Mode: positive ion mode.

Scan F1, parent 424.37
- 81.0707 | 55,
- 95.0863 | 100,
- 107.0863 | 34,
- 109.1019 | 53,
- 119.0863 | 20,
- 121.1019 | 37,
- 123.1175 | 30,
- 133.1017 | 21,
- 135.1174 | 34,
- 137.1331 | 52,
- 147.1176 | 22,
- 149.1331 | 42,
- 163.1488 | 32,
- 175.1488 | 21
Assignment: Small ions: 163.1488 C12H19+, 149.1331 C11H17+, 137.1331 C10H17+, 119.0863 C9H11+, 109.1019 C8H13+, 107.0863 C8H11+, 95.0863 C7H11+, 81.0707 C6H9+. No confident formula. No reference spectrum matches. Observed at 491 s.

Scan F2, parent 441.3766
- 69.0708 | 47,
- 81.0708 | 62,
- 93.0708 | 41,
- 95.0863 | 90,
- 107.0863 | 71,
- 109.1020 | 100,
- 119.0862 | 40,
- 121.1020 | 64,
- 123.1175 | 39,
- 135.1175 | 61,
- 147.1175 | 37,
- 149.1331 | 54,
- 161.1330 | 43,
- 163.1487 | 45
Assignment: Small ions: 163.1487 C12H19+, 161.1330 C12H17+, 149.1331 C11H17+, 119.0862 C9H11+, 109.1020 C8H13+, 107.0863 C8H11+, 95.0863 C7H11+, 93.0708 C7H9+, 81.0708 C6H9+, 69.0708 C5H9+. No confident formula. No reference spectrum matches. Observed at 491 s.

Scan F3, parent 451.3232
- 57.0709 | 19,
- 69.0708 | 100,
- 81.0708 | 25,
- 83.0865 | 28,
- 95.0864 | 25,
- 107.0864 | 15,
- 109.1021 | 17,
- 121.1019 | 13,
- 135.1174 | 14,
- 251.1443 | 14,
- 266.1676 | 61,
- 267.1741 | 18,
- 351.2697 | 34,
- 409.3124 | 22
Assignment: Small ions: 109.1021 C8H13+, 107.0864 C8H11+, 95.0864 C7H11+, 83.0865 C6H11+, 81.0708 C6H9+, 69.0708 C5H9+, 57.0709 C4H9+. No confident formula. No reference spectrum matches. Observed at 492 s.

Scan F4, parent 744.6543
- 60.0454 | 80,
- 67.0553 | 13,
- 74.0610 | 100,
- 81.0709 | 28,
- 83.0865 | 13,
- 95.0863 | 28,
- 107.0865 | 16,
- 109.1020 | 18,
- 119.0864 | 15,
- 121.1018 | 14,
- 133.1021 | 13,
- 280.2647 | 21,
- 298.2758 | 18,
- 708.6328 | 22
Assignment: Small ions: 119.0864 C9H11+, 109.1020 C8H13+, 107.0865 C8H11+, 95.0863 C7H11+, 83.0865 C6H11+, 81.0709 C6H9+, 74.0610 C3H8NO+. No confident formula. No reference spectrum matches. Observed at 493 s.

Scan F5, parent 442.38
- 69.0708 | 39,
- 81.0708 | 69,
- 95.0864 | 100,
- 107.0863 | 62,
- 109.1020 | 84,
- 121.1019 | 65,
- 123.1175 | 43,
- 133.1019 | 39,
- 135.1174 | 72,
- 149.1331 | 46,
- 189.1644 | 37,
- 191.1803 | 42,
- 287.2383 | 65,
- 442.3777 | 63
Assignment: Small ions: 149.1331 C11H17+, 109.1020 C8H13+, 107.0863 C8H11+, 95.0864 C7H11+, 81.0708 C6H9+, 69.0708 C5H9+. No confident formula. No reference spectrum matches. Observed at 493 s.

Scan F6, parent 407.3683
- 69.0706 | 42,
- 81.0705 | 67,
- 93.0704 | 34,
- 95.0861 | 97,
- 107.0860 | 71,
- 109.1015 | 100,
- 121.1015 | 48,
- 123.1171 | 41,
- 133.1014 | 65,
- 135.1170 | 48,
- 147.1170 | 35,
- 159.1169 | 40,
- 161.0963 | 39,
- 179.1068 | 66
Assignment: Small ions: 159.1169 C12H15+, 109.1015 C8H13+, 107.0860 C8H11+, 95.0861 C7H11+, 93.0704 C7H9+, 81.0705 C6H9+, 69.0706 C5H9+. No confident formula. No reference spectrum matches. Observed at 495 s.

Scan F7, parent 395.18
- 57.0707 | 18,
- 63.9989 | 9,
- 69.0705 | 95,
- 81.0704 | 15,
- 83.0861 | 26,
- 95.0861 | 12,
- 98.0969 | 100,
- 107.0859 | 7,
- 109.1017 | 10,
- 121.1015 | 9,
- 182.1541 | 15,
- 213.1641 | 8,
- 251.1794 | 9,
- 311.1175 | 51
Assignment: Small ions: 109.1017 C8H13+, 107.0859 C8H11+, 98.0969 C6H12N+, 95.0861 C7H11+, 83.0861 C6H11+, 81.0704 C6H9+, 69.0705 C5H9+, 57.0707 C4H9+. No confident formula. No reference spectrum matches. Observed at 495 s.

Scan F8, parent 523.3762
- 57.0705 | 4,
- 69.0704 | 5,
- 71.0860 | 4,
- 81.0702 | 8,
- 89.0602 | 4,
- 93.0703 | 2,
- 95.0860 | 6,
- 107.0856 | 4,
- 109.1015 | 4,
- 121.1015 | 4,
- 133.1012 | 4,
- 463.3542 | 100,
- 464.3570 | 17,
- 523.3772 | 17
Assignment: Small ions: 95.0860 C7H11+, 81.0702 C6H9+, 69.0704 C5H9+. No confident formula. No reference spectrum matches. Observed at 495 s.

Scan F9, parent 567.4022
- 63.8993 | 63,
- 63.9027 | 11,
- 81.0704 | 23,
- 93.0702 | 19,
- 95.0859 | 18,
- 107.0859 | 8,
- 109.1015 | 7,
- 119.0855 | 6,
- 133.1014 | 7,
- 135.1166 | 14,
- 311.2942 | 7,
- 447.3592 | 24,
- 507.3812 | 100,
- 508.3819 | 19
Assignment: Small ions: 119.0855 C9H11+, 109.1015 C8H13+, 107.0859 C8H11+, 95.0859 C7H11+, 93.0702 C7H9+, 81.0704 C6H9+. No confident formula. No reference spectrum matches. Observed at 497 s.

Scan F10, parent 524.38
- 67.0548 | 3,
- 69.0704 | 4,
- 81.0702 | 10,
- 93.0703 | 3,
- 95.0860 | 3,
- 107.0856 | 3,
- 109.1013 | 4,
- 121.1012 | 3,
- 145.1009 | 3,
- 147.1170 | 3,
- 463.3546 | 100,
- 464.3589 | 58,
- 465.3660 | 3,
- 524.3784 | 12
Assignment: C32H52NaO4+; most likely C32H52O4 as [M+Na]+. No structure assigned. The selected precursor is its M+1 isotope peak. Observed at 497 s.

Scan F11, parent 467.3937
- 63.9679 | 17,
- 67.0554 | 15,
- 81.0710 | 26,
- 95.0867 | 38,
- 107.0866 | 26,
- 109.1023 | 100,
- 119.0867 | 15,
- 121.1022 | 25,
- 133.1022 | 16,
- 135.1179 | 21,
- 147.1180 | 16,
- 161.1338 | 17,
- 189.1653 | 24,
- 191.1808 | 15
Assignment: Small ions: 109.1023 C8H13+. No confident formula. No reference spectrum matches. Observed at 501 s.

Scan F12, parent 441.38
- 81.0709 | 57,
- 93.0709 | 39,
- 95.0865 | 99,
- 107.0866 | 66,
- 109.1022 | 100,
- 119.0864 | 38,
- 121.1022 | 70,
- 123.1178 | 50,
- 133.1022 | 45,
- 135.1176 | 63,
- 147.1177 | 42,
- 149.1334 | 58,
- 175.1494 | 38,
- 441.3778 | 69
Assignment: Small ions: 149.1334 C11H17+, 119.0864 C9H11+, 109.1022 C8H13+, 107.0866 C8H11+, 95.0865 C7H11+, 93.0709 C7H9+, 81.0709 C6H9+. No confident formula. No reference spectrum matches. Observed at 502 s.

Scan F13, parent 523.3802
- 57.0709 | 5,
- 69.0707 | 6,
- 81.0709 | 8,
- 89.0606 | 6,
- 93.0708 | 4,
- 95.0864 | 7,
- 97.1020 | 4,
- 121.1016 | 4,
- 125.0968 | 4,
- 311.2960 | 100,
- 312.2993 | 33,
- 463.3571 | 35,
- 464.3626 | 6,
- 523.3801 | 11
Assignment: Small ions: 95.0864 C7H11+, 89.0606 C4H9O2+, 81.0709 C6H9+, 69.0707 C5H9+, 57.0709 C4H9+. No confident formula. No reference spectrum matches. Observed at 502 s.

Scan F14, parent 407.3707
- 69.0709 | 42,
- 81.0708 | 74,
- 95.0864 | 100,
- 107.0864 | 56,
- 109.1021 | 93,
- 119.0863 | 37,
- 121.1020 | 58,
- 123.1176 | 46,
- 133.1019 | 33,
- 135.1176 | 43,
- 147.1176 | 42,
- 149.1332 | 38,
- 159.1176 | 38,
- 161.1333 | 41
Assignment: Small ions: 161.1333 C12H17+, 159.1176 C12H15+, 149.1332 C11H17+, 119.0863 C9H11+, 109.1021 C8H13+, 107.0864 C8H11+, 95.0864 C7H11+, 81.0708 C6H9+, 69.0709 C5H9+. No confident formula. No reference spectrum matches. Observed at 502 s.

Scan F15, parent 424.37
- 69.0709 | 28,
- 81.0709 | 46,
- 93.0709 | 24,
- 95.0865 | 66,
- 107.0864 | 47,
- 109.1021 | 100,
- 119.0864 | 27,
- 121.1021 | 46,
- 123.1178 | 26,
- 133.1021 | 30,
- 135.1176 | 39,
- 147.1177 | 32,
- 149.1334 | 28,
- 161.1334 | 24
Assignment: Small ions: 161.1334 C12H17+, 149.1334 C11H17+, 119.0864 C9H11+, 109.1021 C8H13+, 107.0864 C8H11+, 95.0865 C7H11+, 93.0709 C7H9+, 81.0709 C6H9+, 69.0709 C5H9+. No confident formula. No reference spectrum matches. Observed at 503 s.

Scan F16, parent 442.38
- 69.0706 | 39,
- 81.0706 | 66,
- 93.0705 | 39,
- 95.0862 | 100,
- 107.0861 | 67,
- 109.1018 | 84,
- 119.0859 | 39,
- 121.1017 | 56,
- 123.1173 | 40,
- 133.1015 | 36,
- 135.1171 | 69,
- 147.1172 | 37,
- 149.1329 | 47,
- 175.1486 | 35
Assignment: Small ions: 149.1329 C11H17+, 119.0859 C9H11+, 109.1018 C8H13+, 107.0861 C8H11+, 95.0862 C7H11+, 93.0705 C7H9+, 81.0706 C6H9+, 69.0706 C5H9+. No confident formula. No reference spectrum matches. Observed at 503 s.

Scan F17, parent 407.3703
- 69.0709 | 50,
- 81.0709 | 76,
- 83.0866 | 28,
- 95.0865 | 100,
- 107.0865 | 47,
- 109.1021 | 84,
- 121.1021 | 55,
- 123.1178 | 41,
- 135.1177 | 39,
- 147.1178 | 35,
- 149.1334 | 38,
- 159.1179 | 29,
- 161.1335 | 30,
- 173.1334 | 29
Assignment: Small ions: 173.1334 C13H17+, 161.1335 C12H17+, 159.1179 C12H15+, 149.1334 C11H17+, 109.1021 C8H13+, 107.0865 C8H11+, 95.0865 C7H11+, 83.0866 C6H11+, 81.0709 C6H9+. No confident formula. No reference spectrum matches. Observed at 505 s.

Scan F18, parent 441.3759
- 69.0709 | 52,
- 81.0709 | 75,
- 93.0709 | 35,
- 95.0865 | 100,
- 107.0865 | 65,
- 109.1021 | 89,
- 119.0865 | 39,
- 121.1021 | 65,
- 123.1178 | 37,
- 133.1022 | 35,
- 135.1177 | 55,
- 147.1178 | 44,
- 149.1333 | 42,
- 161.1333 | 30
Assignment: Small ions: 161.1333 C12H17+, 149.1333 C11H17+, 119.0865 C9H11+, 109.1021 C8H13+, 107.0865 C8H11+, 95.0865 C7H11+, 93.0709 C7H9+, 81.0709 C6H9+, 69.0709 C5H9+. No confident formula. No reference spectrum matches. Observed at 505 s.

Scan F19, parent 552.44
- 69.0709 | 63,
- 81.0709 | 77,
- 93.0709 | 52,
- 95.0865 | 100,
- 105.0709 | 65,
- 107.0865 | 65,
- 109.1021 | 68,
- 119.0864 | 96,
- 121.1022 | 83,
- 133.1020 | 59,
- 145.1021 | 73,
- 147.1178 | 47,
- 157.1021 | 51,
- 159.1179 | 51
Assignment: Small ions: 159.1179 C12H15+, 157.1021 C12H13+, 145.1021 C11H13+, 119.0864 C9H11+, 109.1021 C8H13+, 107.0865 C8H11+, 105.0709 C8H9+, 95.0865 C7H11+, 93.0709 C7H9+, 81.0709 C6H9+. No confident formula. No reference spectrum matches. Observed at 505 s.

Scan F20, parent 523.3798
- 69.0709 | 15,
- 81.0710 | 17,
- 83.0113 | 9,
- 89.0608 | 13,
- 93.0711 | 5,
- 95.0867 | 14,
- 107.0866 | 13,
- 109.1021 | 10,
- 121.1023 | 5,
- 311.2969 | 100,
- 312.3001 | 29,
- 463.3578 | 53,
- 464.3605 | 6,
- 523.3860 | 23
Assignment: Small ions: 109.1021 C8H13+, 107.0866 C8H11+, 69.0709 C5H9+. No confident formula. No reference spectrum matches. Observed at 505 s.

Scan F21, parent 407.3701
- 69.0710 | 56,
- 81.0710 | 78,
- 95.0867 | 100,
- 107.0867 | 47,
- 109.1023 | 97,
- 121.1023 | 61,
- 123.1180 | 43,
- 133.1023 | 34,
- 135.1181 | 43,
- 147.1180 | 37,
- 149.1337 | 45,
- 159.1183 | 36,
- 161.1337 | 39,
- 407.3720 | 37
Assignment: No confident formula. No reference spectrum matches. Observed at 505 s.

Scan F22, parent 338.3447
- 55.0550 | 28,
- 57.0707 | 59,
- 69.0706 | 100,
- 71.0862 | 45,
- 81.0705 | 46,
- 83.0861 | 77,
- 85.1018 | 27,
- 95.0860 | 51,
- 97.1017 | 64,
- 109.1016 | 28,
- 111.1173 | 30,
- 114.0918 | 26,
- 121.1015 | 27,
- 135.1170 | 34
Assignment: Small ions: 114.0918 C6H12NO+, 111.1173 C8H15+, 109.1016 C8H13+, 97.1017 C7H13+, 95.0860 C7H11+, 85.1018 C6H13+, 83.0861 C6H11+, 81.0705 C6H9+, 71.0862 C5H11+, 69.0706 C5H9+, 57.0707 C4H9+, 55.0550 C4H7+. No confident formula. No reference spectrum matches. Observed at 506 s.

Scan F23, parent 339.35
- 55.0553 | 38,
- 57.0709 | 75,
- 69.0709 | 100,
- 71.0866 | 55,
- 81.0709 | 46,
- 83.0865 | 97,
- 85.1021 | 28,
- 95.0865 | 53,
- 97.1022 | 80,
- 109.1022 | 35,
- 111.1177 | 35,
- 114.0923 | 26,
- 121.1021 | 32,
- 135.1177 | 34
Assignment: Small ions: 114.0923 C6H12NO+, 111.1177 C8H15+, 109.1022 C8H13+, 97.1022 C7H13+, 95.0865 C7H11+, 85.1021 C6H13+, 83.0865 C6H11+, 81.0709 C6H9+, 71.0866 C5H11+. No confident formula. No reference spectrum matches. Observed at 506 s.

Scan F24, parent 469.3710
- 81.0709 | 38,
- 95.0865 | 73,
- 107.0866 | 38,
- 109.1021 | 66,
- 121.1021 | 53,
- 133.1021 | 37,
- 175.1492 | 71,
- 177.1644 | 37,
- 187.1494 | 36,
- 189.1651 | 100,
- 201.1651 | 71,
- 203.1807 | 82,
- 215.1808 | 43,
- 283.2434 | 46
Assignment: Small ions: 109.1021 C8H13+, 107.0866 C8H11+, 95.0865 C7H11+, 81.0709 C6H9+. No confident formula. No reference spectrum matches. Observed at 507 s.

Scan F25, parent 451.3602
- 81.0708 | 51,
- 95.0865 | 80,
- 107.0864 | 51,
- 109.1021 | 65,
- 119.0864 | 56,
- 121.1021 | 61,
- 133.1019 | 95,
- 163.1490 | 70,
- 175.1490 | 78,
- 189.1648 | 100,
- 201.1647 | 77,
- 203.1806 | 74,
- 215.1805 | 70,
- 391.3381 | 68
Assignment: Small ions: 163.1490 C12H19+, 119.0864 C9H11+, 109.1021 C8H13+, 107.0864 C8H11+, 95.0865 C7H11+, 81.0708 C6H9+. No confident formula. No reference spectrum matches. Observed at 507 s.

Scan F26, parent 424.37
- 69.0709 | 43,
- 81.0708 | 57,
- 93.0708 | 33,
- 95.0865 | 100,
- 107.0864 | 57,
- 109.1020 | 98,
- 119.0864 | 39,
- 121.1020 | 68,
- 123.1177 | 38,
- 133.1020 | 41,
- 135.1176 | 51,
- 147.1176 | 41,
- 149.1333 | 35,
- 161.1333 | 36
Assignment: Small ions: 161.1333 C12H17+, 149.1333 C11H17+, 119.0864 C9H11+, 109.1020 C8H13+, 107.0864 C8H11+, 95.0865 C7H11+, 93.0708 C7H9+, 81.0708 C6H9+, 69.0709 C5H9+. No confident formula. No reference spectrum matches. Observed at 507 s.

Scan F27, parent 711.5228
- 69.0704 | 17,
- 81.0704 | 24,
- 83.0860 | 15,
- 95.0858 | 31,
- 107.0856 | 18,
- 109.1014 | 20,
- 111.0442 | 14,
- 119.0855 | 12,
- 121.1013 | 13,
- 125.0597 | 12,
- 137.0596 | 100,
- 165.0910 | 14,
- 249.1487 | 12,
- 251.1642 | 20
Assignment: Small ions: 119.0855 C9H11+, 109.1014 C8H13+, 107.0856 C8H11+, 95.0858 C7H11+, 83.0860 C6H11+, 81.0704 C6H9+, 69.0704 C5H9+. No confident formula. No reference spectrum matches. Observed at 508 s.

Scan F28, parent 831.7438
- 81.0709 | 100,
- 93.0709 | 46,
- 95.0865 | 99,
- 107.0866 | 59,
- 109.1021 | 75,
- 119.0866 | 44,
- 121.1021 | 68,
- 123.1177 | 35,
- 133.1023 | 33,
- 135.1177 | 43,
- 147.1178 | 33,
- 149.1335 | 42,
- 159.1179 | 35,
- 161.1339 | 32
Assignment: Small ions: 159.1179 C12H15+, 149.1335 C11H17+, 119.0866 C9H11+, 109.1021 C8H13+, 107.0866 C8H11+, 95.0865 C7H11+, 93.0709 C7H9+, 81.0709 C6H9+. No confident formula. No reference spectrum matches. Observed at 509 s.

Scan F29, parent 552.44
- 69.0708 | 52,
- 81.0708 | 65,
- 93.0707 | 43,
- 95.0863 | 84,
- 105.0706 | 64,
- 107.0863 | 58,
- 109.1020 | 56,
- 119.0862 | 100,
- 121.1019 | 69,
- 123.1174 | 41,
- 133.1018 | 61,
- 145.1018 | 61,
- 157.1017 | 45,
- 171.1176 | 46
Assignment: Small ions: 171.1176 C13H15+, 157.1017 C12H13+, 145.1018 C11H13+, 119.0862 C9H11+, 109.1020 C8H13+, 107.0863 C8H11+, 105.0706 C8H9+, 95.0863 C7H11+, 93.0707 C7H9+, 81.0708 C6H9+, 69.0708 C5H9+. No confident formula. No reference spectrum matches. Observed at 509 s.

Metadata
Source: Euphorbiaceae
Instrument: Q-Exactive Plus
Preparation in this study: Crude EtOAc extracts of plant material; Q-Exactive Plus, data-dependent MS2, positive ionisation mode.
Setting: New Caledonia
Method: Q-Exactive Plus, ddMS2, positive mode
Material: plant crude extract
Extract: ethyl acetate
Project: New Caledonian Euphorbiaceae part1
Tags: euphorbiaceae, new-caledonia
